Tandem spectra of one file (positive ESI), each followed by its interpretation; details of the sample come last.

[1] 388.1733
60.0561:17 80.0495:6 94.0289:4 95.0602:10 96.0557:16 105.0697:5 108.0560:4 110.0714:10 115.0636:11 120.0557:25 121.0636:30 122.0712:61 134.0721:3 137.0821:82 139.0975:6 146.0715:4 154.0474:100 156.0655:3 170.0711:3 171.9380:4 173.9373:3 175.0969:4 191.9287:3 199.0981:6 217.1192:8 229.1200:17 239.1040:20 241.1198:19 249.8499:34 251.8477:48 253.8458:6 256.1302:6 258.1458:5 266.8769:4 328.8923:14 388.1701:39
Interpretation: Fragments with one fitting formula: 139.0975 C6H11N4+, 137.0821 C6H9N4+, 122.0712 C6H8N3+, 120.0557 C6H6N3+, 110.0714 C5H8N3+, 96.0557 C4H6N3+, 95.0602 C5H7N2+, 80.0495 C5H6N+. No formula scored well. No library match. tR 255 s.

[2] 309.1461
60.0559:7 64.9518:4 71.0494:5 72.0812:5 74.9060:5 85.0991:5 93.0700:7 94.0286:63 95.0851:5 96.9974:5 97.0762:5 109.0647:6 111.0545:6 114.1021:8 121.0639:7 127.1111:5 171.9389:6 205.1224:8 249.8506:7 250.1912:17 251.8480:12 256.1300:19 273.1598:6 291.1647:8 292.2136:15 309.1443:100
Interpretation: Composition C18H22NaO3+; not identified further. Another ion of the same compound would help confirm this. tR 259 s.

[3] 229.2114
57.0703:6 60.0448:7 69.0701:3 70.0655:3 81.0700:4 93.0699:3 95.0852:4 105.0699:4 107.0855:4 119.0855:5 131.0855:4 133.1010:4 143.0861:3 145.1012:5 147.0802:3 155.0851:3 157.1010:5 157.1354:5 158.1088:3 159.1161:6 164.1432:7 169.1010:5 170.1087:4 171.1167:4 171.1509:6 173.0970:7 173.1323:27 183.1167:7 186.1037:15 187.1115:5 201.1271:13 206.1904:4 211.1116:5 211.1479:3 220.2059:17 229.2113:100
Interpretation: No formula scored well. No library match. tR 270 s.

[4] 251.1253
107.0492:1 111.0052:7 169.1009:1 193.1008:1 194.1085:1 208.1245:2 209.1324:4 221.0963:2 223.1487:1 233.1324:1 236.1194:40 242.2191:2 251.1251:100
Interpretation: Tentative composition C12H20NaO4+. Another ion of the same compound would help confirm this. tR 257 s.

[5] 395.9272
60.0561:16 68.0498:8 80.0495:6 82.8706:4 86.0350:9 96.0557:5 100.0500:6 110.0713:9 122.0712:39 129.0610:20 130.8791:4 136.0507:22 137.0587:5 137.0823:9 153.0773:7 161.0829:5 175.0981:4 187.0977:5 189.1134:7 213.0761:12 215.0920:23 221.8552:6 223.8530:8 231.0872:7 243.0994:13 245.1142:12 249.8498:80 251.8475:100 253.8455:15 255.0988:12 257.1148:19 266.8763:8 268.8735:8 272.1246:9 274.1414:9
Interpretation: Fragments with one fitting formula: 153.0773 C6H9N4O+, 137.0823 C6H9N4+, 122.0712 C6H8N3+, 110.0713 C5H8N3+, 96.0557 C4H6N3+, 80.0495 C5H6N+, 68.0498 C4H6N+. No formula scored well. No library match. tR 263 s.

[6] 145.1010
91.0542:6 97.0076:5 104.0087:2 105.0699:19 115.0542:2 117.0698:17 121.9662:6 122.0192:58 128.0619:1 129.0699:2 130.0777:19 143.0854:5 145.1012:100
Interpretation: Composition C11H13+; not identified further. tR 266 s.

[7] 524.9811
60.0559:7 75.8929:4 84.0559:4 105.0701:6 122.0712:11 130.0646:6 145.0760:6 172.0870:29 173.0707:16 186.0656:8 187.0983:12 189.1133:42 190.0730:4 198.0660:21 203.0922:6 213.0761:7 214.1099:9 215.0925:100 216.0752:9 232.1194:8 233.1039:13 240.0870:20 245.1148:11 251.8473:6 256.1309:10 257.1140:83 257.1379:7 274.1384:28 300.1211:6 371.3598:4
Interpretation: Fragments with one fitting formula: 172.0870 C10H10N3+, 145.0760 C9H9N2+, 122.0712 C6H8N3+, 105.0701 C8H9+. No formula scored well. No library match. tR 258 s.

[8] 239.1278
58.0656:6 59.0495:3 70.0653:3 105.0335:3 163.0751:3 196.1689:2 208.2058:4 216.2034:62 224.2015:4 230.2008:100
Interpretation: Composition C13H19O4+; not identified further. This scan alone may not settle the call. Some main peaks are unassigned, so the spectrum may be mixed. tR 262 s.

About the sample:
Source given for the study: environmental samples
Acquired on: Q Exactive
Study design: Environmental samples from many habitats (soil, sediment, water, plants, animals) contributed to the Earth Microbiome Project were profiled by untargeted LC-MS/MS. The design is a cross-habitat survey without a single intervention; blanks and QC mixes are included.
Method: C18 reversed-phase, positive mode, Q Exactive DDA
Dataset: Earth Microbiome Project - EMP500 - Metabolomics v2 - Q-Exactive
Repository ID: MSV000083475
